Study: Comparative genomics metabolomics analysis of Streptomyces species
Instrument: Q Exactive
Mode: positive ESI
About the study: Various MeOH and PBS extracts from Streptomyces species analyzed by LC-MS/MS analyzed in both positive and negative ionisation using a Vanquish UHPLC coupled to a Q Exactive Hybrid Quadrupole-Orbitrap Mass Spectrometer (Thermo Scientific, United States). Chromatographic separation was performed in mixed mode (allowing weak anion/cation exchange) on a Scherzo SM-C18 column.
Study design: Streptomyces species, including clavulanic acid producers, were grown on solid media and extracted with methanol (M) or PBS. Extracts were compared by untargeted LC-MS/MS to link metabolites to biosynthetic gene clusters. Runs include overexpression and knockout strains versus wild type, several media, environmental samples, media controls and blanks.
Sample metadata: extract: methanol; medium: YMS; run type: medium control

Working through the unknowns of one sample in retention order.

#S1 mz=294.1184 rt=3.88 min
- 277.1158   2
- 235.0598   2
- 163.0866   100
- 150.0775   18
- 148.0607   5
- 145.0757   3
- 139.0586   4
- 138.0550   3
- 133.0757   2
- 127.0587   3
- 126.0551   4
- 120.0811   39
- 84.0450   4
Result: Composition C11H20NO8+; not identified further. A better scan would help confirm this. Some main peaks are unassigned, so the spectrum may be mixed.

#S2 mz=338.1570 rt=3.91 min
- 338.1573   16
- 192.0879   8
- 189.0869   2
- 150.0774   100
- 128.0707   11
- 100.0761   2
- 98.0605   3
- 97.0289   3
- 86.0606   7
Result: C13H20N7O4+; most likely C13H19N7O4 as [M+H]+. No structure assigned. Likely class: Purine nucleosides.
Fragment ions: 338.1573: precursor | 192.0879: C8H10N5O+ | 150.0774: C6H8N5+ | 128.0707: C6H10NO2+ | 86.0606: C4H8NO+

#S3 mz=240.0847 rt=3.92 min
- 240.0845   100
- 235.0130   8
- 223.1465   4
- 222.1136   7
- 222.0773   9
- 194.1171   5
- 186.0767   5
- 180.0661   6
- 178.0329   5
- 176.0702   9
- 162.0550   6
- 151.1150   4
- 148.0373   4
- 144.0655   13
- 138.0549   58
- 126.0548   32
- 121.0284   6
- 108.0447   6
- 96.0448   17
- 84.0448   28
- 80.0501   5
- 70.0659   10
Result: Best ion formula, uncertain: C9H15NNaO5+. A better scan would help confirm this.
Fragment ions: 240.0845: precursor | 186.0767: C8H12NO4+ (CH3NaO lost) | 180.0661: C9H10NO3+ (H5NaO2 lost) | 162.0550: C9H8NO2+ (H7NaO3 lost) | 148.0373: C6H7NNaO2+ (C3H8O3 lost) | 144.0655: C6H10NO3+ (C3H5NaO2 lost) | 138.0549: C7H8NO2+ | 126.0548: C6H8NO2+ | 121.0284: C7H5O2+ | 108.0447: C6H6NO+ | 96.0448: C5H6NO+ | 84.0448: C4H6NO+ | 80.0501: C5H6N+ | 70.0659: C4H8N+

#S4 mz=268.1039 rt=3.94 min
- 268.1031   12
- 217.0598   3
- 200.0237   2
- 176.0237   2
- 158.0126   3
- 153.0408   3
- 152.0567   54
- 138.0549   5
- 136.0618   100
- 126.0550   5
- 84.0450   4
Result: [M+H]+ of C10H13N5O4; best candidate, uncertain: Adenosine, Nc1ncnc2c1ncn2C1OC(CO)C(O)C1O. Likely class: Purine nucleosides.
Structure candidates for C10H13N5O4 [M+H]+, most likely first: Adenosine, Nc1ncnc2c1ncn2C1OC(CO)C(O)C1O: 66% | other: 34%
Fragment ions: 268.1031: precursor | 152.0567: C5H6N5O+ | 138.0549: C7H8NO2+ | 136.0618: C5H6N5+ | 126.0550: C6H8NO2+ | 84.0450: C4H6NO+

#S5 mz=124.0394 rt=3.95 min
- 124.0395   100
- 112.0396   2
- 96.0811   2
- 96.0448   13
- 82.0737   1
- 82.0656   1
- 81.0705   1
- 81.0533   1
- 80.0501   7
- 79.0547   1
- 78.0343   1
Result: Likely nicotinic acid, O=C(O)c1cccnc1 or a close isomer (C6H5NO2, [M+H]+). Likely class: Pyridines and derivatives.
Structure candidates for C6H5NO2 [M+H]+, most likely first: nicotinic acid, O=C(O)c1cccnc1: 47% | Isonicotinic acid, O=C(O)c1ccncc1: 7% | 1,4-dihydrofuro[3,4-b]pyrrol-6-one, O=C1OCc2cc[nH]c21: 3% | other: 43%
Fragment ions: 124.0395: precursor | 96.0448: C5H6NO+ (CO lost) | 80.0501: C5H6N+ (CO2 lost) | 78.0343: C5H4N+ (CH2O2 lost)

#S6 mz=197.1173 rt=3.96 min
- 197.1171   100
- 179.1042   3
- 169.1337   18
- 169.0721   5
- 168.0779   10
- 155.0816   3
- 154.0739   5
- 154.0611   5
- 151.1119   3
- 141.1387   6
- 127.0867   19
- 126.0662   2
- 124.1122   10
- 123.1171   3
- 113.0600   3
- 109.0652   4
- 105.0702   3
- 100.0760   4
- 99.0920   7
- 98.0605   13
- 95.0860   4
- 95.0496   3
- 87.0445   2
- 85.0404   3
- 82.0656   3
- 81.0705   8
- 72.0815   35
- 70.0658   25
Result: Small ions: 155.0816 C7H11N2O2+, 154.0611 C6H8N3O2+, 151.1119 C10H15O+, 127.0867 C6H11N2O+, 126.0662 C5H8N3O+, 124.1122 C8H14N+, 123.1171 C9H15+, 113.0600 C6H9O2+, 109.0652 C7H9O+, 105.0702 C8H9+, 95.0860 C7H11+, 95.0496 C6H7O+, 87.0445 C4H7O2+, 81.0705 C6H9+. Formula: undetermined. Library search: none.

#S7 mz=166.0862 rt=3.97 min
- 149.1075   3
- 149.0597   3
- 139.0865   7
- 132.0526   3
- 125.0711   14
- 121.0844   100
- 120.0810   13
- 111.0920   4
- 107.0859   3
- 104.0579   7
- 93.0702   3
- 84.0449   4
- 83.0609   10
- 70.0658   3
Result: C9H12NO2+; most likely C9H11NO2 as [M+H]+. No structure assigned. Some main peaks are unassigned, so the spectrum may be mixed.

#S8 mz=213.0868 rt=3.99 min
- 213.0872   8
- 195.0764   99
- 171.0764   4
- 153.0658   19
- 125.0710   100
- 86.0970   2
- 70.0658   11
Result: [M+H]+ of C9H12N2O4; a weak lead is O=C(O)CC1NC(=O)C2CCCN2C1=O or something close to it. Likely class: Carboxylic acids and derivatives.
Structure candidates for C9H12N2O4 [M+H]+, most likely first: O=C(O)CC1NC(=O)C2CCCN2C1=O: 57% | other: 43%
Fragment ions: 213.0872: precursor | 195.0764: C9H11N2O3+ (H2O lost) | 153.0658: C7H9N2O2+ (C2H4O2 lost) | 125.0710: C6H9N2O+ (C3H4O3 lost) | 70.0658: C4H8N+

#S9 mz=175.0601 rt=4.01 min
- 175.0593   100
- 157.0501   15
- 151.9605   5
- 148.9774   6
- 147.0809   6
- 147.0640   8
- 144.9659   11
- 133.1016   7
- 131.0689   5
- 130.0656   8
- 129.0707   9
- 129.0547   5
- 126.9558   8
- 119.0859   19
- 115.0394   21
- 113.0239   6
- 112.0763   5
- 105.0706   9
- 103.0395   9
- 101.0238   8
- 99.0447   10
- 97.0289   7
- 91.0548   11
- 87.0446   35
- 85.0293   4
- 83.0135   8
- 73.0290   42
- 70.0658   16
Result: Losses from the precursor: H2O to 157.0501, CH2O2 to 129.0547, C2H4O2 to 115.0394. Small ions: 157.0501 C7H9O4+, 129.0547 C6H9O3+, 115.0394 C5H7O3+, 113.0239 C5H5O3+, 112.0763 C6H10NO+, 103.0395 C4H7O3+, 101.0238 C4H5O3+, 99.0447 C5H7O2+, 97.0289 C5H5O2+, 91.0548 C7H7+, 87.0446 C4H7O2+, 73.0290 C3H5O2+, 70.0658 C4H8N+. Often a marker: 91.0548 (benzyl or tropylium), 70.0658 (proline immonium); isomers are possible. Formula: undetermined. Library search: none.

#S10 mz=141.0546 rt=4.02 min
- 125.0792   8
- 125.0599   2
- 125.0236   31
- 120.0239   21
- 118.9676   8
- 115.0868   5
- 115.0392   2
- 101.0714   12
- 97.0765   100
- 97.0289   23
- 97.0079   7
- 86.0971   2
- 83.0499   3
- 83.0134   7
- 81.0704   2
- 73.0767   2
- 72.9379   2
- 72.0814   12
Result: Composition C7H9O3+; not identified further. A better scan would help confirm this. Some main peaks are unassigned, so the spectrum may be mixed.

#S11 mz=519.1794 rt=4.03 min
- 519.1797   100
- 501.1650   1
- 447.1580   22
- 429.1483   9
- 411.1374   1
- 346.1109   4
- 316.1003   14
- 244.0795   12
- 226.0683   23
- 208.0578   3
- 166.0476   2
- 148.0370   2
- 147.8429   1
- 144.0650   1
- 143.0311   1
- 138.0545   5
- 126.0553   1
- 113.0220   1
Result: Likely (NAG)(NAM)-None, CC(=O)NC1C(OC2C(CO)OC(O)C(NC(C)=O)C2OC(C)C(=O)O)OC(CO)C(O)C1O (C19H32N2O13, [M+Na]+). Likely class: Organooxygen compounds.
Structure candidates for C19H32N2O13 [M+Na]+, most likely first: (NAG)(NAM)-None, CC(=O)NC1C(OC2C(CO)OC(O)C(NC(C)=O)C2OC(C)C(=O)O)OC(CO)C(O)C1O: 75% | CC(=O)NC(C=O)C(OC(C)C(=O)O)C(OC1OC(CO)C(O)C(O)C1NC(C)=O)C(O)CO: 10% | beta-MurNAc-(1->4)-GlcpNAc, CC(=O)NC1C(O)OC(CO)C(OC2OC(CO)C(O)C(OC(C)C(=O)O)C2NC(C)=O)C1O: 3% | other: 12%
Fragment ions: 519.1797: precursor | 447.1580: C16H28N2NaO11+ (C3H4O2 lost) | 429.1483: C16H26N2NaO10+ (C3H6O3 lost) | 411.1374: C16H24N2NaO9+ | 346.1109: C12H21NNaO9+ | 316.1003: C11H19NNaO8+ | 244.0795: C8H15NNaO6+ | 226.0683: C8H13NNaO5+ | 208.0578: C8H11NNaO4+ | 166.0476: C6H9NNaO3+ | 148.0370: C6H7NNaO2+ | 144.0650: C6H10NO3+ | 143.0311: C4H8NaO4+ | 138.0545: C7H8NO2+ | 126.0553: C6H8NO2+ | 113.0220: C3H6NaO3+

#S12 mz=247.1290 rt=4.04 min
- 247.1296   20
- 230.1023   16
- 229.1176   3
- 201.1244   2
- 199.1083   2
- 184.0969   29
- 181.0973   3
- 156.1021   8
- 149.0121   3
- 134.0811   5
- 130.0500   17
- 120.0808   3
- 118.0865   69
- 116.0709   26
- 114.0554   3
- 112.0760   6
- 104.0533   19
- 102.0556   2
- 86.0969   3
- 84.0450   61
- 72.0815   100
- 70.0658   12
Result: [M+H]+ of C10H18N2O5; best candidate, uncertain: gamma-glutamylvaline, CC(C)C(NC(=O)CCC(N)C(=O)O)C(=O)O. Likely class: Carboxylic acids and derivatives.
Structure candidates for C10H18N2O5 [M+H]+, most likely first: gamma-glutamylvaline, CC(C)C(NC(=O)CCC(N)C(=O)O)C(=O)O: 60% | 2-amino-5-[[(1S)-1-carboxybutyl]amino]-5-oxopentanoic acid, CCCC(NC(=O)CCC(N)C(=O)O)C(=O)O: 4% | other: 36%
Fragment ions: 247.1296: precursor | 230.1023: C10H16NO5+ (NH3 lost) | 184.0969: C9H14NO3+ (CH5NO2 lost) | 156.1021: C8H14NO2+ (C2H5NO3 lost) | 134.0811: C5H12NO3+ | 130.0500: C5H8NO3+ | 118.0865: C5H12NO2+ | 116.0709: C5H10NO2+ | 112.0760: C6H10NO+ | 84.0450: C4H6NO+ | 72.0815: C4H10N+ | 70.0658: C4H8N+

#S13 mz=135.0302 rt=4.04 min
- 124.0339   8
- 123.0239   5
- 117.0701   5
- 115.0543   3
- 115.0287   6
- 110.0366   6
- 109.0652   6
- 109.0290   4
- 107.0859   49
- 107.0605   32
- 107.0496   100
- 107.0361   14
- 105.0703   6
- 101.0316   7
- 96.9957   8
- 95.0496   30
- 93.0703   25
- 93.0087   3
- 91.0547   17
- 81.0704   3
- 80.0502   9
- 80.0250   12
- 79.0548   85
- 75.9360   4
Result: Best ion formula, uncertain: C5H3N4O+. This ion alone may not settle the call.

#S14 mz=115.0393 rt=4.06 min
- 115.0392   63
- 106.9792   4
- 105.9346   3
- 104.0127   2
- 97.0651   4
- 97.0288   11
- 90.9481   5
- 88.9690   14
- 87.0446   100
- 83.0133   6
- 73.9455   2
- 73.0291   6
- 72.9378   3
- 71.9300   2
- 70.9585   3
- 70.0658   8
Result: C5H7O3+; most likely C5H6O3 as [M+H]+. No structure assigned.
Fragment ions: 115.0392: precursor | 97.0288: C5H5O2+ (H2O lost) | 87.0446: C4H7O2+ (CO lost) | 83.0133: C4H3O2+ (CH4O lost) | 73.0291: C3H5O2+ (C2H2O lost)

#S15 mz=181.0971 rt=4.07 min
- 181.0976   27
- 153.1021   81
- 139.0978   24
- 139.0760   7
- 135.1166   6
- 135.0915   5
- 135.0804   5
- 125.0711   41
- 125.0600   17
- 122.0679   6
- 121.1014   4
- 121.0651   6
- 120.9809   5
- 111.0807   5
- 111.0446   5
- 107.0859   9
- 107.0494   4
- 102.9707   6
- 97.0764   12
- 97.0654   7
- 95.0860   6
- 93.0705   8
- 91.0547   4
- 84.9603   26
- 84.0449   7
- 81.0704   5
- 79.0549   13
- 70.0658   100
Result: Composition C9H13N2O2+; not identified further. A better scan would help confirm this.
Fragment ions: 181.0976: precursor | 153.1021: C8H13N2O+ (CO lost) | 139.0760: C8H11O2+ (CH2N2 lost) | 135.0915: C8H11N2+ (CH2O2 lost) | 125.0711: C6H9N2O+ (C3H4O lost) | 125.0600: C7H9O2+ (C2H4N2 lost) | 121.0651: C8H9O+ (CH4N2O lost) | 111.0807: C7H11O+ (C2H2N2O lost) | 111.0446: C6H7O2+ (C3H6N2 lost) | 107.0859: C8H11+ (CH2N2O2 lost) | 107.0494: C7H7O+ (C2H6N2O lost) | 97.0764: C5H9N2+ (C4H4O2 lost) | 97.0654: C6H9O+ (C3H4N2O lost) | 95.0860: C7H11+ (C2H2N2O2 lost) | 93.0705: C7H9+ (C2H4N2O2 lost) | 91.0547: C7H7+ (C2H6N2O2 lost) | 84.0449: C4H6NO+ (C5H7NO lost) | 81.0704: C6H9+ | 79.0549: C6H7+ | 70.0658: C4H8N+

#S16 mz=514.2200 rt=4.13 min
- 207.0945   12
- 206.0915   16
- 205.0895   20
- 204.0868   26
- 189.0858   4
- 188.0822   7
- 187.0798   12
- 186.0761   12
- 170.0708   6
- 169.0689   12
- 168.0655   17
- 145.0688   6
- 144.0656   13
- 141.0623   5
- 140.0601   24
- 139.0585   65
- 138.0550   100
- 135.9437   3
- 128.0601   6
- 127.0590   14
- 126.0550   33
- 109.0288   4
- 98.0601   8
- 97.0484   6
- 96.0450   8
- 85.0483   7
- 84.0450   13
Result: Small ions: 168.0655 C8H10NO3+, 144.0656 C6H10NO3+, 138.0550 C7H8NO2+, 126.0550 C6H8NO2+, 98.0601 C5H8NO+, 96.0450 C5H6NO+, 84.0450 C4H6NO+. Formula: undetermined. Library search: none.

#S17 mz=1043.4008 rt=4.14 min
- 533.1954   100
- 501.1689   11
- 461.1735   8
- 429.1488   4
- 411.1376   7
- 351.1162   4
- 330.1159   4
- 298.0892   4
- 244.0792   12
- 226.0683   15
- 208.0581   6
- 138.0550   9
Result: Composition C40H68N4NaO26+; not identified further. This ion alone may not settle the call. Some main peaks are unassigned, so the spectrum may be mixed.

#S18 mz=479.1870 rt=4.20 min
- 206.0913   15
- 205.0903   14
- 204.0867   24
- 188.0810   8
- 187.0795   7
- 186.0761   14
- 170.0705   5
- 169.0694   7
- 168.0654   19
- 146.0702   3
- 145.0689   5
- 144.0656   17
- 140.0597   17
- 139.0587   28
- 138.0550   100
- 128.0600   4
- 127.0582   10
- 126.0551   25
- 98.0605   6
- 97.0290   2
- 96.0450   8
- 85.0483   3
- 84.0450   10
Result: Likely (NAG)(NAM)-None, CC(=O)NC1C(OC2C(CO)OC(O)C(NC(C)=O)C2OC(C)C(=O)O)OC(CO)C(O)C1O or a close isomer (C19H32N2O13, [M+H-H2O]+). Likely class: Organooxygen compounds.
Structure candidates, most likely first: (NAG)(NAM)-None, CC(=O)NC1C(OC2C(CO)OC(O)C(NC(C)=O)C2OC(C)C(=O)O)OC(CO)C(O)C1O as [M+H-H2O]+: 12% | (NAG)(anNAM)-None, CC(=O)NC1C(OC2C3COC(O3)C(NC(C)=O)C2OC(C)C(=O)O)OC(CO)C(O)C1O as [M+H]+: 4% | other: 84%
Fragment ions: 204.0867: C8H14NO5+ | 186.0761: C8H12NO4+ | 168.0654: C8H10NO3+ | 144.0656: C6H10NO3+ | 138.0550: C7H8NO2+ | 126.0551: C6H8NO2+ | 98.0605: C5H8NO+ | 96.0450: C5H6NO+ | 84.0450: C4H6NO+

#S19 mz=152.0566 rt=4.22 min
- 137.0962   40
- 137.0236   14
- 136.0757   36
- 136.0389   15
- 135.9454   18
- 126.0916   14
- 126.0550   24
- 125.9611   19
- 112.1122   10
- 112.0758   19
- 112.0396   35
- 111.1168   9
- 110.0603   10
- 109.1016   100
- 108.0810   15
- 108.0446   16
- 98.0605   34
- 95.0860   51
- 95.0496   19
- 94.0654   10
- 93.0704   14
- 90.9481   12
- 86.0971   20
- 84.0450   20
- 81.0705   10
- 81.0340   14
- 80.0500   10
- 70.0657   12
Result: Best ion formula, uncertain: C5H6N5O+. A better scan would help confirm this. Some main peaks are unassigned, so the spectrum may be mixed.
